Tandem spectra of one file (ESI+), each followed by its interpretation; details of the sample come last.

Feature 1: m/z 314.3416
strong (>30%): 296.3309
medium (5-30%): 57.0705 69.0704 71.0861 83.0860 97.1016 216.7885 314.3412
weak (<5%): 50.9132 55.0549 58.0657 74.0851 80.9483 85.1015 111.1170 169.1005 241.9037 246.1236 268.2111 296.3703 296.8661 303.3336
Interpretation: Ion formula C20H44NO+; adduct and structure open. tR 591 s.

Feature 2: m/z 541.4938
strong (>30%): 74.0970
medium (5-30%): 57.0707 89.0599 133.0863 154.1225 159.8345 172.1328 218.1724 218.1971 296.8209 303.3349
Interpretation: Small ions: 133.0863 C6H13O3+, 89.0599 C4H9O2+, 74.0970 C4H12N+. Often a marker: 89.0599 (polyethylene glycol unit); isomers are possible. Formula candidates: C32H65N2O4+ 0.43. tR 666 s.

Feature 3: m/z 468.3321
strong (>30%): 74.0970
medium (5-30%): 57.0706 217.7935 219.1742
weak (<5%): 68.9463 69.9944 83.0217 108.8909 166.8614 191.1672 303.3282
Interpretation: Small ions: 74.0970 C4H12N+. Formula candidates: C26H46NO6+ 0.27. tR 586 s.

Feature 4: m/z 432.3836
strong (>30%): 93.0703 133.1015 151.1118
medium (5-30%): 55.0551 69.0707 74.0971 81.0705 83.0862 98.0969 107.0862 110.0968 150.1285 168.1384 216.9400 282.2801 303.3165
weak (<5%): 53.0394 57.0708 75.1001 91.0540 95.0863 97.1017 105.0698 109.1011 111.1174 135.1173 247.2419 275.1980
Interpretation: Ion C28H50NO2+, likely [M+H]+ of C28H49NO2; structure open. Estimated probability 0.74. tR 680 s.
Annotated peaks: 282.2801 C18H36NO+; 247.2419 C18H31+; 168.1384 C10H18NO+; 151.1118 C10H15O+; 150.1285 C10H16N+; 135.1173 C10H15+; 133.1015 C10H13+; 111.1174 C8H15+; 110.0968 C7H12N+; 109.1011 C8H13+; 107.0862 C8H11+; 105.0698 C8H9+; 98.0969 C6H12N+; 97.1017 C7H13+; 95.0863 C7H11+; 93.0703 C7H9+; 83.0862 C6H11+; 81.0705 C6H9+; 74.0971 C4H12N+; 69.0707 C5H9+; 55.0551 C4H7+

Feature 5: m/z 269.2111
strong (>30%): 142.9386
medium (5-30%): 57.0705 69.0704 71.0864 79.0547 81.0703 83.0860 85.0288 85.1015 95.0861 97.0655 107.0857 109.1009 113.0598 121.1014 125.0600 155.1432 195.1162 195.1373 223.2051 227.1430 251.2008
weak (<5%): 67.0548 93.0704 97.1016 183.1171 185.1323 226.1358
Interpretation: Ion formula probably C16H29O3+. tR 609 s.

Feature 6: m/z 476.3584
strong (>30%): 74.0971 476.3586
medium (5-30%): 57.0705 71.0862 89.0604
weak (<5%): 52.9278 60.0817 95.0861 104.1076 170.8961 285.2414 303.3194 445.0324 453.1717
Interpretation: Formula candidates: C25H50NO7+ 0.78. If C25H50NO7+: peaks explained: 71.0862 C5H11+, 57.0705 C4H9+. tR 552 s.

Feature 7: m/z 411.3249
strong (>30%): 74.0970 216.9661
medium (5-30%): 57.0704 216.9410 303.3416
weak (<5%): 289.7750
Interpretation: Small ions: 74.0970 C4H12N+, 57.0704 C4H9+. tR 703 s.

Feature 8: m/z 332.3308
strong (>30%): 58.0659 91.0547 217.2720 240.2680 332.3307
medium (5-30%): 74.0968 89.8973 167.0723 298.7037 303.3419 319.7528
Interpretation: Tentatively Benzyl-dimethyl-tetradecylammonium, CCCCCCCCCCCCCC[N+](C)(C)Cc1ccccc1 or a related isomer (C23H42N, [M]+). This spectrum alone may not be enough to confirm it. Estimated probability 0.61. tR 706 s.
Annotated peaks: 332.3307 C23H42N+ precursor; 91.0547 C7H7+; 74.0968 C4H12N+; 58.0659 C3H8N+
Possible structures for C23H42N [M]+ (probability): Benzyl-dimethyl-tetradecylammonium, CCCCCCCCCCCCCC[N+](C)(C)Cc1ccccc1, p=0.61; not listed, p=0.39

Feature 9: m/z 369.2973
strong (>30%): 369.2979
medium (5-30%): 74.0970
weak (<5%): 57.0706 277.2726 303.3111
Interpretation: Ion formula C20H42NaO4+; adduct and structure open. Another ion of the same compound would help confirm this. tR 659 s.

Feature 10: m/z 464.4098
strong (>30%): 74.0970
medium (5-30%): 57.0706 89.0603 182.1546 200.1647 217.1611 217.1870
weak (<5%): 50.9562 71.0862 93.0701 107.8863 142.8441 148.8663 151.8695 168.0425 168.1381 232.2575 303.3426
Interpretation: Ion formula probably C29H54NO3+. Estimated probability 0.84. tR 682 s.
Annotated peaks: 200.1647 C11H22NO2+; 182.1546 C11H20NO+; 74.0970 C4H12N+; 57.0706 C4H9+

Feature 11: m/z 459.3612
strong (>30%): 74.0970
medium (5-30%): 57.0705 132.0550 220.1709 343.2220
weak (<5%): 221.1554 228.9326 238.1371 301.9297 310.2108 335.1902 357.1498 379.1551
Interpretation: Small ions: 74.0970 C4H12N+, 57.0705 C4H9+. Formula candidates: C25H51N2O3S+ 0.19. tR 627 s.

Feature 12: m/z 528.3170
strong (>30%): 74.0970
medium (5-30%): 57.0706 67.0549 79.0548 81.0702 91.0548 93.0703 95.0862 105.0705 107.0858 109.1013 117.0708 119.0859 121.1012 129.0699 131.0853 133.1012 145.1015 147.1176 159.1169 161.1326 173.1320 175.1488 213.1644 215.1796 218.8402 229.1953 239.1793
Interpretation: Formula candidates: C27H46NO9+ 0.68. If C27H46NO9+: assigned ions: 239.1793 C18H23+, 229.1953 C17H25+, 215.1796 C16H23+, 213.1644 C16H21+, 175.1488 C13H19+, 161.1326 C12H17+, 159.1169 C12H15+, 147.1176 C11H15+, 145.1015 C11H13+, 133.1012 C10H13+, 131.0853 C10H11+, 129.0699 C10H9+, 121.1012 C9H13+, 119.0859 C9H11+, 117.0708 C9H9+, 109.1013 C8H13+, 107.0858 C8H11+, 105.0705 C8H9+, 95.0862 C7H11+, 93.0703 C7H9+, 91.0548 C7H7+, 81.0702 C6H9+, 79.0548 C6H7+, 74.0970 C4H12N+, 67.0549 C5H7+, 57.0706 C4H9+. tR 558 s.

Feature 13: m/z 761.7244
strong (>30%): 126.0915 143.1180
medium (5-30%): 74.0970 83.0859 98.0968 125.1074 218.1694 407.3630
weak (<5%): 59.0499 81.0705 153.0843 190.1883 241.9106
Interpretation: Small ions: 143.1180 C7H15N2O+, 126.0915 C7H12NO+, 125.1074 C7H13N2+, 98.0968 C6H12N+, 83.0859 C6H11+, 74.0970 C4H12N+. tR 678 s.

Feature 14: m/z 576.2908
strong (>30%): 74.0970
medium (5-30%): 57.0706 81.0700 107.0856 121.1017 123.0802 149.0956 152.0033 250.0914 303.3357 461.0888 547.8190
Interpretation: Small ions: 121.1017 C9H13+, 107.0856 C8H11+, 81.0700 C6H9+, 74.0970 C4H12N+. tR 669 s.

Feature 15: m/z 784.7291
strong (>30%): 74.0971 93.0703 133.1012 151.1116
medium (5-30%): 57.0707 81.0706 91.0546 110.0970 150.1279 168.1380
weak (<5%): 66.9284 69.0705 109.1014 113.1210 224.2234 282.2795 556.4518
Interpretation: Small ions: 150.1279 C10H16N+, 133.1012 C10H13+, 110.0970 C7H12N+, 93.0703 C7H9+, 91.0546 C7H7+, 81.0706 C6H9+, 74.0971 C4H12N+. tR 701 s.

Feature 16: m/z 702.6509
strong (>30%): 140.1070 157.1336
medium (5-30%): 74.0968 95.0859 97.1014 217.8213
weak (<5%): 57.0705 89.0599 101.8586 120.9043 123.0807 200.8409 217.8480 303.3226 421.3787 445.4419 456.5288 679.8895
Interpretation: Small ions: 157.1336 C8H17N2O+, 140.1070 C8H14NO+, 97.1014 C7H13+, 95.0859 C7H11+, 74.0968 C4H12N+. Formula candidates: C44H84N3O3+ 0.47. tR 700 s.

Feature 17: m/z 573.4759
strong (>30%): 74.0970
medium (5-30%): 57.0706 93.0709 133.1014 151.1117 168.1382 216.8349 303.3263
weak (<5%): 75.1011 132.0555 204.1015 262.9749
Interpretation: Small ions: 133.1014 C10H13+, 74.0970 C4H12N+. tR 680 s.

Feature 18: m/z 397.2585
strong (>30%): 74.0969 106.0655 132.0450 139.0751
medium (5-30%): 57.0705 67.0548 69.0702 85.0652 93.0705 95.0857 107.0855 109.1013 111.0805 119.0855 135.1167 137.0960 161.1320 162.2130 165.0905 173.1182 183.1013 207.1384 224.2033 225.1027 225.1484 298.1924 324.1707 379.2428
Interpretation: Ion C23H33N4O2+, likely [M+H]+ of C23H32N4O2; structure open. This scan alone may not settle the call. Estimated probability 0.77. tR 556 s.
Annotated peaks: 324.1707 C19H22N3O2+ (C4H11N lost); 298.1924 C18H24N3O+ (C5H9NO lost); 225.1484 C11H19N3O2+•; 225.1027 C14H13N2O+; 207.1384 C13H19O2+; 183.1013 C8H13N3O2+•; 161.1320 C12H17+; 139.0751 C8H11O2+; 137.0960 C9H13O+; 135.1167 C10H15+; 132.0450 C8H6NO+; 119.0855 C9H11+; 111.0805 C7H11O+; 109.1013 C8H13+; 107.0855 C8H11+; 106.0655 C7H8N+; 95.0857 C7H11+; 93.0705 C7H9+; 85.0652 C5H9O+; 74.0969 C4H12N+; 69.0702 C5H9+; 67.0548 C5H7+; 57.0705 C4H9+
Possible structures for C23H32N4O2 [M+H]+ (probability): CCCCNC(=O)Nc1ccc(Cc2ccc(NC(=O)NCCCC)cc2)cc1, p=0.37; CC(C)CNC(=O)Nc1ccc(Cc2ccc(NC(=O)NCC(C)C)cc2)cc1, p=0.09; not listed, p=0.54

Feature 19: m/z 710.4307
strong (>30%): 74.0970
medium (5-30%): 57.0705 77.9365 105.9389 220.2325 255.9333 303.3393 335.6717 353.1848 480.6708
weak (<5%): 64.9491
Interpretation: Small ions: 74.0970 C4H12N+, 57.0705 C4H9+. Formula candidates: C38H66NO7P2+ 0.15. tR 660 s.

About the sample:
Source given for the study: environmental samples
Instrument: Q Exactive HF
Preparation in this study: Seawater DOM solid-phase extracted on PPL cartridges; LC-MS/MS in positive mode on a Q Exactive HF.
Method: LC-MS/MS positive mode, Q Exactive HF
Extract: PPL solid-phase extraction
Material: seawater dissolved organic matter
Setting: ocean cast 43
Study: LC-MS/MS based non-targeted metabolomics from PPL solid-phase-extracted DOM from EXPORTS
Tags: DOM, LC-MS/MS
Accession: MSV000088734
